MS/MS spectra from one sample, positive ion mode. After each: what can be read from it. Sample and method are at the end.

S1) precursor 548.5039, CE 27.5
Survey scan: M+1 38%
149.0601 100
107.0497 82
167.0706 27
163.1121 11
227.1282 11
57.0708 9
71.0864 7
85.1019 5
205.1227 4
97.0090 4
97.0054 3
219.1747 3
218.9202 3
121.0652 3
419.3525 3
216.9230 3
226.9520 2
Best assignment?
Peaks explained: 167.0706 C9H11O3+, 163.1121 C11H15O+, 149.0601 C9H9O2+, 107.0497 C7H7O+, 71.0864 C5H11+, 57.0708 C4H9+. Likely Irganox 1076, CCCCCCCCCCCCCCCCCCOC(=O)CCc1cc(C(C)(C)C)c(O)c(C(C)(C)C)c1 or a close isomer (C35H62O3, [M+NH4]+). Likely class: Fatty Acyls. Retention 21.7 min.
Ranked candidates for C35H62O3 [M+NH4]+: 0.83 Irganox 1076, CCCCCCCCCCCCCCCCCCOC(=O)CCc1cc(C(C)(C)C)c(O)c(C(C)(C)C)c1; 0.17 other

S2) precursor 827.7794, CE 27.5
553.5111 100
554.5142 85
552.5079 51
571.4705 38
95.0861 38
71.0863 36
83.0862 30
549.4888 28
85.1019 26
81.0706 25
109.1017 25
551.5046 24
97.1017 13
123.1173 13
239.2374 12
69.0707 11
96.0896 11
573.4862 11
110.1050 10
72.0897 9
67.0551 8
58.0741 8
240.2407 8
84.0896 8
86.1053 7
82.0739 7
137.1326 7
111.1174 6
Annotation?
Low-mass fragments fit 123.1173 C9H15+, 109.1017 C8H13+, 97.1017 C7H13+, 95.0861 C7H11+, 85.1019 C6H13+, 83.0862 C6H11+, 81.0706 C6H9+, 71.0863 C5H11+. The spectrum may be mixed. Retention 21.7 min.

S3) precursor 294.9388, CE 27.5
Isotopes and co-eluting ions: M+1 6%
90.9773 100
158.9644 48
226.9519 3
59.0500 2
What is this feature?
Likely inorganic or metal-containing ion. Retention 21.7 min.

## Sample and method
Sample origin: Homo sapiens
Mass spectrometer: Thermo Q Exactive Orbitrap
This injection: strain: TERT-hWA; extract: hexane phase; time: day 12; method: hexane phase; reversed phase C18; positive mode; treatment: adipogenic differentiation cocktail; material: Adipocyte spheroids
Title: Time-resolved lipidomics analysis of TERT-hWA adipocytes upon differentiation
